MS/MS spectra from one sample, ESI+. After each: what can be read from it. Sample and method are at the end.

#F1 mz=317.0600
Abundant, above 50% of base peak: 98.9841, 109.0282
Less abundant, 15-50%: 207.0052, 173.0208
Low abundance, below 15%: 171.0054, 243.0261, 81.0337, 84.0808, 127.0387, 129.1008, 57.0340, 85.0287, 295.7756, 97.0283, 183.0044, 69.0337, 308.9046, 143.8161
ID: Small ions: 127.0387 C6H7O3+, 109.0282 C6H5O2+, 85.0287 C4H5O2+, 84.0808 C5H10N+, 81.0337 C5H5O+, 57.0340 C3H5O+. RT = 0.2 min

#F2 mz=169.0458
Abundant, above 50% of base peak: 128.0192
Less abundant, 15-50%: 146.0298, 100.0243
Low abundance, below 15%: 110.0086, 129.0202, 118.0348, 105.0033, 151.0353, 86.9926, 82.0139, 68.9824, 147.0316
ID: Likely magnesium adduct ion: MgC5H9N2O3+. Estimated probability 0.93. RT = 0.3 min

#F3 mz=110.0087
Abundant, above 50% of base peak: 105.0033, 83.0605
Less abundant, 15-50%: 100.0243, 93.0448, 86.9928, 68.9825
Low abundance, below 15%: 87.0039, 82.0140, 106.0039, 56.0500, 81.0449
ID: Likely magnesium adduct ion: MgC3H4NO2+. Estimated probability 0.80. RT = 0.3 min

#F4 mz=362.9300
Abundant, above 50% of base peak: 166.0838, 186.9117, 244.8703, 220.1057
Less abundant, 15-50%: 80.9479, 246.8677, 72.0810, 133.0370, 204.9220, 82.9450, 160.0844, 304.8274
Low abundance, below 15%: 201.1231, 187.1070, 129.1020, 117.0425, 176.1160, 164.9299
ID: Likely salt cluster ion: C2H9O10SNa6+. This scan alone may not settle the call. Estimated probability 0.95. RT = 0.3 min

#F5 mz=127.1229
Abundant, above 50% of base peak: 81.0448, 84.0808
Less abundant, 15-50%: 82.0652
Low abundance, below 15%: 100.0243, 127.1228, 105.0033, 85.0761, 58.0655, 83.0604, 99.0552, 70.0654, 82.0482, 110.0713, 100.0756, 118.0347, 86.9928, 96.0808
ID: Composition C7H15N2+; not identified further. RT = 0.3 min

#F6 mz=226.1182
Abundant, above 50% of base peak: 110.0712 [C5H8N3+ loss of C5H8O3], 116.0705 [C5H10NO2+ loss of C5H6N2O]
Less abundant, 15-50%: 84.0444 [C4H6NO+ loss of C6H10N2O2], 90.9766, 70.0654 [C4H8N+ loss of C6H8N2O3], 83.0604 [C4H7N2+ loss of C6H9NO3], 226.1186 [C10H16N3O3+ precursor]
Low abundance, below 15%: 181.0968 [C9H13N2O2+ loss of CH3NO], 209.1034, 209.1283, 156.0767 [C6H10N3O2+ loss of C4H6O], 129.0657 [C5H9N2O2+ loss of C5H7NO], 62.9821, 119.0078, 84.0808, 138.0660, 104.9922, 181.1091
ID: C10H16N3O3+; most likely C10H15N3O3 as [M+H]+. No structure assigned. Class: Carboxylic acids and derivatives. Estimated probability 0.79. RT = 0.3 min.
Chance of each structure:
  0.12 NC1=NC(C(=O)N2CCCC2C(=O)O)CC1 as [M+H]+ (in silico)
  0.11 glutaminylproline, NC(=O)CCC(N)C(=O)N1CCCC1C(=O)O as [M+H-H2O]+
  0.05 N#CCCC(N)C(=O)N1CCCC1C(=O)O as [M+H]+ (in silico)
  0.72 other

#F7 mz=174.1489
Abundant, above 50% of base peak: 174.1488 [C9H20NO2+ precursor], 114.0549, 70.0654 [C4H8N+ loss of C5H12O2]
Less abundant, 15-50%: 116.0706 [C5H10NO2+ loss of C4H10], 98.0963 [C6H12N+ loss of C3H8O2], 60.0560
Low abundance, below 15%: 156.1382 [C9H18NO+ loss of H2O], 71.0493 [C4H7O+ loss of C5H13NO], 116.1069 [C6H14NO+ loss of C3H6O], 117.0740, 59.0495 [C3H7O+ loss of C6H13NO], 130.0974, 151.9376, 156.1023, 85.0648 [C5H9O+ loss of C4H11NO], 112.0756 [C6H10NO+ loss of C3H10O], 158.0925, 84.0809 [C5H10N+ loss of C4H10O2]
ID: Composition C9H20NO2+; not identified further. Estimated probability 1.00. RT = 0.4 min.
Chance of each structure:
  0.30 Triisopropanolamine, CC(O)CN(CC(C)O)CC(C)O as [M+H-H2O]+
  0.15 1-(2,6-dimethylmorpholin-4-yl)propan-2-ol, CC(O)CN1CC(C)OC(C)C1 as [M+H]+
  0.55 other

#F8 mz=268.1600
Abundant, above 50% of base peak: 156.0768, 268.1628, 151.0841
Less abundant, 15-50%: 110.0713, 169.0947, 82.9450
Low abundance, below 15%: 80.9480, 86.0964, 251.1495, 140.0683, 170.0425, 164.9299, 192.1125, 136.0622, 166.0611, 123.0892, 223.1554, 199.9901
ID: Small ions: 110.0713 C5H8N3+. Possible markers: 110.0713 (histidine immonium). RT = 0.4 min

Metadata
Source given for the study: food fermentation metagenome
Instrument: Q Exactive
Preparation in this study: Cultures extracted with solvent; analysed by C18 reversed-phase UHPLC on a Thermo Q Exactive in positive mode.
Method: C18 RP-UHPLC positive, Q Exactive
Study: cheese cultures - Jan 2018
